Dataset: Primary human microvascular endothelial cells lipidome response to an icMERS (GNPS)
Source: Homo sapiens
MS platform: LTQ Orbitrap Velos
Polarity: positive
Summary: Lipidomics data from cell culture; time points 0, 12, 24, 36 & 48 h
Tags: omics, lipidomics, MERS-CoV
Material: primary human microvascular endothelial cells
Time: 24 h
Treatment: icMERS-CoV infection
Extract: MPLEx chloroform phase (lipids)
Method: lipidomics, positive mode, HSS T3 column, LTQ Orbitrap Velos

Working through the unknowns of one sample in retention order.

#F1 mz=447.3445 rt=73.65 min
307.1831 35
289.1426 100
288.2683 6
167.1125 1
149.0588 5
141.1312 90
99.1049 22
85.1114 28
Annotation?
Tentative composition C28H47O4+. Some main peaks are unassigned, so the spectrum may be mixed.

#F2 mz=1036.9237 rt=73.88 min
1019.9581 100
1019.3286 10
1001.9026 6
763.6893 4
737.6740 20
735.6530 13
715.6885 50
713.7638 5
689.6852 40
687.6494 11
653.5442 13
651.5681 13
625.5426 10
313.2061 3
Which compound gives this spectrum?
Tentative composition C67H122NO6+.

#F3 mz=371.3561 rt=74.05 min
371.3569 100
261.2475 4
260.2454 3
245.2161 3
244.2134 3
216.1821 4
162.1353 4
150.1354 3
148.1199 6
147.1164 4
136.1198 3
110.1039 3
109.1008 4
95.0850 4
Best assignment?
Low-mass fragments fit 147.1164 C11H15+, 109.1008 C8H13+, 95.0850 C7H11+.

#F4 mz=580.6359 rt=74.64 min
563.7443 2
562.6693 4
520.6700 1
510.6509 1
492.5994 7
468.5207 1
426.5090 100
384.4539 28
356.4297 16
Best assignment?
Composition C39H82NO+; not identified further. A better scan would help confirm this. Some main peaks are unassigned, so the spectrum may be mixed.

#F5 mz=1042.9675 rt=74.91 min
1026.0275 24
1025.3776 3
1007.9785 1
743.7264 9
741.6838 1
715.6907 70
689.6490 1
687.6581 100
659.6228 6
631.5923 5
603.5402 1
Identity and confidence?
Tentative composition C67H128NO6+. A better scan would help confirm this.

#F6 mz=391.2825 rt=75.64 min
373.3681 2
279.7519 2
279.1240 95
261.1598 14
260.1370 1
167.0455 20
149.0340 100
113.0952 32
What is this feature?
Tentative composition C24H39O4+. Some main peaks are unassigned, so the spectrum may be mixed.

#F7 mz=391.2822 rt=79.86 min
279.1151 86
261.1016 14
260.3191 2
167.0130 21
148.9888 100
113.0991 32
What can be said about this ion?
Tentative composition C24H39O4+. Some main peaks are unassigned, so the spectrum may be mixed.

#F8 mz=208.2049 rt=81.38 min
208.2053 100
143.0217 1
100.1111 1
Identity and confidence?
Composition C14H26N+; not identified further. A better scan would help confirm this. Confidence 0.96.
Peaks:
  100.1111 = C6H14N+
  208.2053 = C14H26N+ precursor

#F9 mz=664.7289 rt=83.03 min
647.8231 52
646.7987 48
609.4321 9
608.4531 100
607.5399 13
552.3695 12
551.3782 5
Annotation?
Likely inorganic or metal-containing ion. A better scan would help confirm this. Confidence 0.73.

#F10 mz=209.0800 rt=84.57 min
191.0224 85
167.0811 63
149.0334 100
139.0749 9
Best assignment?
Tentative composition C11H13O4+. Some main peaks are unassigned, so the spectrum may be mixed.

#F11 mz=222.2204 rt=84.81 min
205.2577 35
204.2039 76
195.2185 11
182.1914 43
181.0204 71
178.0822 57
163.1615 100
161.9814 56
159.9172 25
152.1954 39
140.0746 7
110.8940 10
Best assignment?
Tentative composition C15H28N+. Another ion of the same compound would help confirm this. Some main peaks are unassigned, so the spectrum may be mixed.

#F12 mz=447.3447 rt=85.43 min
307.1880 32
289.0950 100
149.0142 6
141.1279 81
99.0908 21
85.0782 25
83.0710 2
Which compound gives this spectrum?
Tentative composition C28H47O4+. Some main peaks are unassigned, so the spectrum may be mixed.

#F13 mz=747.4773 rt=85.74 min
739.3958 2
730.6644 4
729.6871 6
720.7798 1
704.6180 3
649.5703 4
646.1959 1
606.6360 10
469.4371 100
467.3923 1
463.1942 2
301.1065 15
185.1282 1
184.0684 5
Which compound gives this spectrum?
Tentative composition C44H68NaO8+. Confidence 0.67.
Peaks:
  301.1065 = C17H17O5+

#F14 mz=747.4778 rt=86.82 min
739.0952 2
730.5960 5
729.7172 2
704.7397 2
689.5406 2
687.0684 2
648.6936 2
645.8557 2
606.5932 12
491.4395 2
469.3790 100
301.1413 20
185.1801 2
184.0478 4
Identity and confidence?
Tentative composition C44H68NaO8+. Confidence 0.78.
Peaks:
  301.1413 = C18H21O4+

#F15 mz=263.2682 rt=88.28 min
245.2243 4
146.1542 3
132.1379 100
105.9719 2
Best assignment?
Tentative composition C14H35N2O2+. Confidence 0.62.
Peaks:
  132.1379 = C7H18NO+
